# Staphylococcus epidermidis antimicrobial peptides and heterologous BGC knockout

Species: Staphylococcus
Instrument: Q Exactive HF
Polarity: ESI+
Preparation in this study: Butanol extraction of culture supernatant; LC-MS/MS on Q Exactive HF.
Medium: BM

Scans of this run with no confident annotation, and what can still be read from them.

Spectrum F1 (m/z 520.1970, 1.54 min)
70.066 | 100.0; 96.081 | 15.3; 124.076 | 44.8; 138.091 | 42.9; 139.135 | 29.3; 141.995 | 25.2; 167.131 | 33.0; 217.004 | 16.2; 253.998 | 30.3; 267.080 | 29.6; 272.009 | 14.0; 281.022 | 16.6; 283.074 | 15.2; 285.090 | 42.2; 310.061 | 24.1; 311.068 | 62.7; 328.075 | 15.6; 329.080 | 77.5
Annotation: Small ions: 138.091 C8H12NO+, 124.076 C7H10NO+, 96.081 C6H10N+, 70.066 C4H8N+. Possible markers: 70.066 (proline immonium). No confident formula. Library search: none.

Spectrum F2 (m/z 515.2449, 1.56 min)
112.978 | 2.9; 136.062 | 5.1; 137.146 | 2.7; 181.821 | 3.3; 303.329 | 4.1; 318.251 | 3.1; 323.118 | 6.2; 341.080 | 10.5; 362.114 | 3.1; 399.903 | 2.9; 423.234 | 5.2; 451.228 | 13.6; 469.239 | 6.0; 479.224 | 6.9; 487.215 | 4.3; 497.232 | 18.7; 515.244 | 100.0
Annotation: Mass differences fit C2H4 to 487.215, 2 H2O to 479.224. Small ions: 136.062 C5H6N5+. Possible markers: 136.062 (protonated adenine). No confident formula. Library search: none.

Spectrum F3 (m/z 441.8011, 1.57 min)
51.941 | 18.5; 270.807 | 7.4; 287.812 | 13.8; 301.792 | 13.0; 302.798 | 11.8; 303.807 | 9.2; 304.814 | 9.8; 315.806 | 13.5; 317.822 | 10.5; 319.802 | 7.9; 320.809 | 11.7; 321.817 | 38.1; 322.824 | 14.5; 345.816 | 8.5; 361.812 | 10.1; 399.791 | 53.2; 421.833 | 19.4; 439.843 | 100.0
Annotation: Likely inorganic or metal-containing ion. Estimated probability 0.80.

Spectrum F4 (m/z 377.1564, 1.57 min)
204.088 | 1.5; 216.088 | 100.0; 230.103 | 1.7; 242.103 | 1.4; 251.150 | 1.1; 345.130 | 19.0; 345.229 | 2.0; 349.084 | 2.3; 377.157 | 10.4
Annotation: [M+H]+ of C16H20N6O5, probably COC(=O)NC(CCc1c(C)nc2n(C)c3nc[nH]c3c(=O)n12)C(=O)OC. Estimated probability 0.74.
Possible structures for C16H20N6O5 [M+H]+ (probability): COC(=O)NC(CCc1c(C)nc2n(C)c3nc[nH]c3c(=O)n12)C(=O)OC (74%); other (26%)

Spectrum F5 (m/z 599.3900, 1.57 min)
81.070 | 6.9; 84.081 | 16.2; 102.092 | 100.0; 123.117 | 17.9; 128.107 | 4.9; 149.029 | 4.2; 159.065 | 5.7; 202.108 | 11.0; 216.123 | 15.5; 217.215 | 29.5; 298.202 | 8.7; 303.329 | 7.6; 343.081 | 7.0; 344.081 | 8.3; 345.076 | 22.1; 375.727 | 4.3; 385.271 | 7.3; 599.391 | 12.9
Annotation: Small ions: 123.117 C9H15+, 102.092 C5H12NO+, 84.081 C5H10N+, 81.070 C6H9+. Possible markers: 84.081 (lysine or pipecolate immonium). No confident formula. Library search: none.

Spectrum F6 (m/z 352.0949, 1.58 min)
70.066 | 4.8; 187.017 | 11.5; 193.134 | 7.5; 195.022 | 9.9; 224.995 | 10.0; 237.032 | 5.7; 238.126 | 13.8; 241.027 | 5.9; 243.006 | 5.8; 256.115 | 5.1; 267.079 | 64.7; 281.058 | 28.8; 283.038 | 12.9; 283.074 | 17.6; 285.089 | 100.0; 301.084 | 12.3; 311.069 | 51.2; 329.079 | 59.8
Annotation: Reads as iron adduct ion (FeC14H22N3O4+). Estimated probability 0.89.

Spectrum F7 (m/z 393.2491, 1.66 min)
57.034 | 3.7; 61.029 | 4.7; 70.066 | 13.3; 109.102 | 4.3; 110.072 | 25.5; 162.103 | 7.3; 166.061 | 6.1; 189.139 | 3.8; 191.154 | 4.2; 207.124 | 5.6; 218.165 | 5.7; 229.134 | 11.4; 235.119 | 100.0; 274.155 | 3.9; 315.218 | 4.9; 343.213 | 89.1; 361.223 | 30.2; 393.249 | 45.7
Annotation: Ion formula probably C20H33N4O4+. Estimated probability 0.55.
Peaks: 393.249 = C20H33N4O4+ precursor; 361.223 = C19H29N4O3+ loss of CH4O; 343.213 = C19H27N4O2+ loss of CH6O2; 315.218 = C18H27N4O+ loss of C2H6O3; 235.119 = C11H15N4O2+ loss of C9H18O2; 229.134 = C14H17N2O+ loss of C6H16N2O3; 218.165 = C13H20N3+ loss of C7H13NO4; 207.124 = C10H15N4O+ loss of C10H18O3; 191.154 = C12H19N2+; 166.061 = C7H8N3O2+; 162.103 = C9H12N3+; 110.072 = C5H8N3+; 109.102 = C8H13+; 70.066 = C4H8N+; 61.029 = C2H5O2+

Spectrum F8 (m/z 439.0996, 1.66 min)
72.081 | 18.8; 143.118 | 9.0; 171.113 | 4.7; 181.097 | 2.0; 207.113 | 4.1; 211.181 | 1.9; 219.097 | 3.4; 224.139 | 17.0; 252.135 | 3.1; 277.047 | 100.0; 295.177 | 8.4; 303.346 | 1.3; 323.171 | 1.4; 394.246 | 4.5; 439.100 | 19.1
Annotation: Ion C21H20NaO9+, likely [M+Na]+ of C21H20O9; structure open. This scan alone may not settle the call. Estimated probability 0.78.
Possible structures for C21H20O9 [M+Na]+ (probability): Daidzin, O=c1c(-c2ccc(O)cc2)coc2cc(OC3OC(CO)C(O)C(O)C3O)ccc12 (33%); other (67%)
Peaks: 439.100 = C21H20NaO9+ precursor; 277.047 = C15H10NaO4+ loss of C6H10O5

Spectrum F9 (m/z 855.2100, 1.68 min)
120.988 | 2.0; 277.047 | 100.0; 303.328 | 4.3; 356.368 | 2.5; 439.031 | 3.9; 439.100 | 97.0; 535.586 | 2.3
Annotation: Ion formula probably C42H40NaO18+. Estimated probability 0.80.
Peaks: 277.047 = C15H10NaO4+

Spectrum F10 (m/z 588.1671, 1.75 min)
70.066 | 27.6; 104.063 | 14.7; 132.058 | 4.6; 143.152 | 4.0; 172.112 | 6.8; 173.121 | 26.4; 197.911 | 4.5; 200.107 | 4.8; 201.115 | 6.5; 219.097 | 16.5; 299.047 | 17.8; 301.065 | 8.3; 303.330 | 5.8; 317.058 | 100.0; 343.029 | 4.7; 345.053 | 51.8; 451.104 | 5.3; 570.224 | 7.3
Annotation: Small ions: 172.112 C12H14N+, 70.066 C4H8N+. Possible markers: 70.066 (proline immonium). No confident formula. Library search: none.

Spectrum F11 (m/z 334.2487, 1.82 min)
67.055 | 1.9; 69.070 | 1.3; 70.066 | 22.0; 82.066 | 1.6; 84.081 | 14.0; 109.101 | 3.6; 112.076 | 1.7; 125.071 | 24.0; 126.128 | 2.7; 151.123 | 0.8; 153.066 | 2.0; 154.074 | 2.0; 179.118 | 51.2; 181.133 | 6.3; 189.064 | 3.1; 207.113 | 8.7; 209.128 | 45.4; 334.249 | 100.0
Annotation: Formula candidates: C19H32N3O2+ (score 0.68, explains 90%). Top candidate: [M+H]+ of C19H31N3O2. Under C19H32N3O2+: fragments: 209.128 C11H17N2O2+, 207.113 C11H15N2O2+, 181.133 C10H17N2O+, 179.118 C10H15N2O+, 126.128 C8H16N+, 125.071 C6H9N2O+, 109.101 C8H13+, 84.081 C5H10N+, 70.066 C4H8N+. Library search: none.

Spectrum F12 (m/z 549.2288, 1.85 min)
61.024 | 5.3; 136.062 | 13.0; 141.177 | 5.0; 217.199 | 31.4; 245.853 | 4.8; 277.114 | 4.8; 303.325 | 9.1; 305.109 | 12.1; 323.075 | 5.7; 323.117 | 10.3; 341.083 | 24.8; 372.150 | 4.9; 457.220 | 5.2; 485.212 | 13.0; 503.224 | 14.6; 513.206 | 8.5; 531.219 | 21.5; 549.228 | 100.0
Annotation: Mass differences fit H2O to 531.219, CH2O2 to 503.224. Small ions: 136.062 C5H6N5+. Possible markers: 136.062 (protonated adenine). No confident formula. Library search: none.

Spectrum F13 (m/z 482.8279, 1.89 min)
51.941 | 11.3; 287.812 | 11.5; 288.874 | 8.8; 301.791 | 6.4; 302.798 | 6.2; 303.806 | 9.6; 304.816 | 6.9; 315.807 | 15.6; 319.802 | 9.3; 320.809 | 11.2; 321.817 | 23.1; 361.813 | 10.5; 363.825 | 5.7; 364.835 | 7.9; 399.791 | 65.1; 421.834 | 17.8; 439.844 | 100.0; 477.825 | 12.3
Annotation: Likely inorganic or metal-containing ion. Estimated probability 0.80.

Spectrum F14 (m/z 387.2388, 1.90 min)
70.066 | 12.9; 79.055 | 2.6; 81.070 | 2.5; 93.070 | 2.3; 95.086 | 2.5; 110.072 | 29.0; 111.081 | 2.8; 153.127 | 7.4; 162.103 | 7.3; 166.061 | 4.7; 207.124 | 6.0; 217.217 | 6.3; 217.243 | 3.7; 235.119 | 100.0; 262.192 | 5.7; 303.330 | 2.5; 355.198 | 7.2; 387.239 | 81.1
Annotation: Formula candidates: C21H31N4O3+ (score 0.50, explains 75%). Top candidate: [M+H]+ of C21H30N4O3. Under C21H31N4O3+: assigned ions: 262.192 C15H24N3O+, 235.119 C11H15N4O2+, 207.124 C10H15N4O+, 166.061 C7H8N3O2+, 162.103 C9H12N3+, 153.127 C10H17O+, 110.072 C5H8N3+, 70.066 C4H8N+. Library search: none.

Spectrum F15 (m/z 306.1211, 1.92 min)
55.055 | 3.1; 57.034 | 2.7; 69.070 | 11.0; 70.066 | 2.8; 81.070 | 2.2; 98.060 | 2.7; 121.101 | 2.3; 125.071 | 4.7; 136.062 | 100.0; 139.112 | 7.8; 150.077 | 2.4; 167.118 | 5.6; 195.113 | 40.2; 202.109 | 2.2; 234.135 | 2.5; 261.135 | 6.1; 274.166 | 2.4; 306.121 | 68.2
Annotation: Small ions: 139.112 C9H15O+, 136.062 C5H6N5+, 69.070 C5H9+. Possible markers: 136.062 (protonated adenine). No confident formula. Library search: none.

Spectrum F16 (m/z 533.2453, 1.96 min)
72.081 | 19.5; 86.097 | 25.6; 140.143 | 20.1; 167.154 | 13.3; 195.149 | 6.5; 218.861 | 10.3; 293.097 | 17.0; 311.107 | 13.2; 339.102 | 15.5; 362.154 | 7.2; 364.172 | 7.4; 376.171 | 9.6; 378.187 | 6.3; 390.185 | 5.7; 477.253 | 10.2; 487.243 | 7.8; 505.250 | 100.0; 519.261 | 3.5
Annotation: Small ions: 167.154 C10H19N2+, 86.097 C5H12N+. Possible markers: 86.097 (leucine or isoleucine immonium). No confident formula. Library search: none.

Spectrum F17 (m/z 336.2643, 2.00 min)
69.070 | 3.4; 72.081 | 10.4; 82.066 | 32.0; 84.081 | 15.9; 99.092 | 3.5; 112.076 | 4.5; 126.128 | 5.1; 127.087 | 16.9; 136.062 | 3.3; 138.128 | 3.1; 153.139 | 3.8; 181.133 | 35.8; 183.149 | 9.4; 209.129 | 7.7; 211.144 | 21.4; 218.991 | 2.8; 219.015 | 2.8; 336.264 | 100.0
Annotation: Small ions: 153.139 C9H17N2+, 136.062 C5H6N5+, 127.087 C6H11N2O+, 126.128 C8H16N+, 112.076 C6H10NO+, 99.092 C5H11N2+, 84.081 C5H10N+, 82.066 C5H8N+, 72.081 C4H10N+, 69.070 C5H9+. Possible markers: 84.081 (lysine or pipecolate immonium). No confident formula. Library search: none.

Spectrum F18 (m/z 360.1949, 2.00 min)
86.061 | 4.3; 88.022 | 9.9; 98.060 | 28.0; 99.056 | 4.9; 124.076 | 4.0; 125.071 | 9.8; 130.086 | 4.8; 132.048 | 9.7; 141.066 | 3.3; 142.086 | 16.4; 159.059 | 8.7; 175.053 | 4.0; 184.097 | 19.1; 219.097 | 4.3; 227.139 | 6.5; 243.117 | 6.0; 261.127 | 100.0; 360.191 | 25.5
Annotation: Small ions: 125.071 C6H9N2O+, 98.060 C5H8NO+. Formula candidates: C16H30N3O4S+ (score 0.43, explains 78%). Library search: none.

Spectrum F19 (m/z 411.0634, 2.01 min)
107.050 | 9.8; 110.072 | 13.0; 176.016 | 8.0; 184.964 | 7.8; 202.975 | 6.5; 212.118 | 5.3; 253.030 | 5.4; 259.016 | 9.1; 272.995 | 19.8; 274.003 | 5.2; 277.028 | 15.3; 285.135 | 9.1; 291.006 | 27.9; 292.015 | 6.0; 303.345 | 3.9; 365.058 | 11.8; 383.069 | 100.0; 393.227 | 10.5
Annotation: Mass differences fit CO to 383.069, CH2O2 to 365.058. Small ions: 110.072 C5H8N3+, 107.050 C7H7O+. No confident formula. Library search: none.

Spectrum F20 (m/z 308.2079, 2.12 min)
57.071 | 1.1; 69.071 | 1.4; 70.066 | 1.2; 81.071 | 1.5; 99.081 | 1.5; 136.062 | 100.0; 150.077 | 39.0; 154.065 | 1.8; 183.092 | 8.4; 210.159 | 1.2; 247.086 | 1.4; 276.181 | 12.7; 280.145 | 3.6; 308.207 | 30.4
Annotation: Mass differences fit CH4O to 276.181. Formula candidates: C15H26N5O2+ (score 0.56, explains 64%). Top candidate: [M+H]+ of C15H25N5O2. Under C15H26N5O2+: fragment formulas: 183.092 C12H11N2+, 150.077 C6H8N5+, 136.062 C5H6N5+. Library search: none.

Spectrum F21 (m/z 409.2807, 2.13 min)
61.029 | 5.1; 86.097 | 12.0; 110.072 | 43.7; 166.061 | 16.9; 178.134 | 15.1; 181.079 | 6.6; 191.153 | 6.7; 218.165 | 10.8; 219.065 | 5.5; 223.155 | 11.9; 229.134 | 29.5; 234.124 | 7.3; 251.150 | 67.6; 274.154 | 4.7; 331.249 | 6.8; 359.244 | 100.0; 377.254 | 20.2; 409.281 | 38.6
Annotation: Ion formula probably C21H37N4O4+. Estimated probability 0.62.
Peaks: 409.281 = C21H37N4O4+ precursor; 359.244 = C20H31N4O2+ loss of CH6O2; 251.150 = C12H19N4O2+ loss of C9H18O2; 234.124 = C12H16N3O2+ loss of C9H21NO2; 223.155 = C11H19N4O+ loss of C10H18O3; 219.065 = C12H11O4+ loss of C9H26N4; 218.165 = C13H20N3+ loss of C8H17NO4; 178.134 = C10H16N3+; 166.061 = C7H8N3O2+; 110.072 = C5H8N3+; 86.097 = C5H12N+; 61.029 = C2H5O2+

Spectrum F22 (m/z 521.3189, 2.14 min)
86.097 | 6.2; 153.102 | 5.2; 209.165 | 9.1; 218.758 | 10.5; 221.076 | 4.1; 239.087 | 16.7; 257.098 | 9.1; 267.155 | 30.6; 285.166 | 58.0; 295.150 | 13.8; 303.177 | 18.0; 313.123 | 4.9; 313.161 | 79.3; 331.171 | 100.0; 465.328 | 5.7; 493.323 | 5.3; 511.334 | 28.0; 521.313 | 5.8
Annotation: Small ions: 153.102 C8H13N2O+, 86.097 C5H12N+. No confident formula. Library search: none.

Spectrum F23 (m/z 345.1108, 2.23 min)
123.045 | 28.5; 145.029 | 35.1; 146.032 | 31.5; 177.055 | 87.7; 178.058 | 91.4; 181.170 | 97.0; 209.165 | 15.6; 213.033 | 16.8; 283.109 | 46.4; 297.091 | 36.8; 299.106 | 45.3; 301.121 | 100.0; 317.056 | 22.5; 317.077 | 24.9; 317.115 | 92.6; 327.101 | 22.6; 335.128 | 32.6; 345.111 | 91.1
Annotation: Mass differences fit H2O to 327.101, CO2 to 301.121, CH2O2 to 299.106. Small ions: 123.045 C7H7O2+. No confident formula. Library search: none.

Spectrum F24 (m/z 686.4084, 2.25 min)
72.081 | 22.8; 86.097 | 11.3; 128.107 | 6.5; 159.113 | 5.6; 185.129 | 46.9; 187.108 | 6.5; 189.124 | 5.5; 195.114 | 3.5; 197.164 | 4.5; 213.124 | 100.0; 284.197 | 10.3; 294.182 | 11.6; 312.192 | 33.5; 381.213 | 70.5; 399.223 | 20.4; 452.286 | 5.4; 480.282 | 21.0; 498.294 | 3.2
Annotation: Ion formula probably C31H56N7O10+. The call may need more than this one scan. Estimated probability 0.60.
Peaks: 452.286 = C21H42NO9+; 399.223 = C17H35O10+; 312.192 = C15H26N3O4+; 294.182 = C15H24N3O3+; 213.124 = C10H17N2O3+; 189.124 = C8H17N2O3+; 187.108 = C8H15N2O3+; 185.129 = C9H17N2O2+; 159.113 = C7H15N2O2+; 128.107 = C7H14NO+; 86.097 = C5H12N+; 72.081 = C4H10N+

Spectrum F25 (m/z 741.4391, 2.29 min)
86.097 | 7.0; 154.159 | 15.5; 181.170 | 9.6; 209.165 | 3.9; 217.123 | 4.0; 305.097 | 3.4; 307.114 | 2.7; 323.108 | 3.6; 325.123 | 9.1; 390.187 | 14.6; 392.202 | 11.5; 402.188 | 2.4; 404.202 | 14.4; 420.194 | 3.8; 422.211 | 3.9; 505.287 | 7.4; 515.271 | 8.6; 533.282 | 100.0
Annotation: Small ions: 154.159 C10H20N+, 86.097 C5H12N+. No confident formula. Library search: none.
